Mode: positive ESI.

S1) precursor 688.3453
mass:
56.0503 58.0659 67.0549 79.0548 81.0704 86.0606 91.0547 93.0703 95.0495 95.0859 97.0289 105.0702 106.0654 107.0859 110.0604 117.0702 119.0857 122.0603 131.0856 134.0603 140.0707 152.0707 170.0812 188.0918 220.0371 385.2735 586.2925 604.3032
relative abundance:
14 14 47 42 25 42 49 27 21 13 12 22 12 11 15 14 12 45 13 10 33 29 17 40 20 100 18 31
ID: Best ion formula, uncertain: C33H55NO12P+. Observed at 6.2 min.
Ranked candidates for C33H54NO12P [M+H]+: CCC=CCC=CCC=CCC=CCC=CCC=CCCC(=O)OCC(O)COP(=O)(O)OCCNCC1(O)OCC(O)C(O)C1O: 0.39 | CCC=CCC=CCC=CCC=CCC=CCC=CCCC(=O)OC(CO)COP(=O)(O)OCCNCC1(O)OCC(O)C(O)C1O: 0.16 | not listed: 0.45
Peaks: 56.0503 C3H6N+ | 58.0659 C3H8N+ | 67.0549 C5H7+ | 79.0548 C6H7+ | 81.0704 C6H9+ | 86.0606 C4H8NO+ | 91.0547 C7H7+ | 93.0703 C7H9+ | 95.0495 C6H7O+ | 95.0859 C7H11+ | 97.0289 C5H5O2+ | 105.0702 C8H9+ | 106.0654 C7H8N+ | 107.0859 C8H11+ | 110.0604 C6H8NO+ | 117.0702 C9H9+ | 119.0857 C9H11+ | 122.0603 C7H8NO+ | 131.0856 C10H11+ | 134.0603 C8H8NO+ | 140.0707 C7H10NO2+ | 152.0707 C8H10NO2+ | 170.0812 C8H12NO3+ | 188.0918 C8H14NO4+ | 220.0371 C7H11NO5P+ | 586.2925 C32H45NO7P+ (loss of CH10O5) | 604.3032 C32H47NO8P+ (loss of CH8O4)

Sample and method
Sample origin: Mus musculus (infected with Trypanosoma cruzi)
MS platform: Q Exactive
Latitude and longitude as deposited: 35.19 N, 97.44 W
Health: chronic Chagas disease
Method: polar C18, positive mode, Q Exactive
Extract: methanol (100%)
Material: blood plasma
Treatment: vehicle
Dataset: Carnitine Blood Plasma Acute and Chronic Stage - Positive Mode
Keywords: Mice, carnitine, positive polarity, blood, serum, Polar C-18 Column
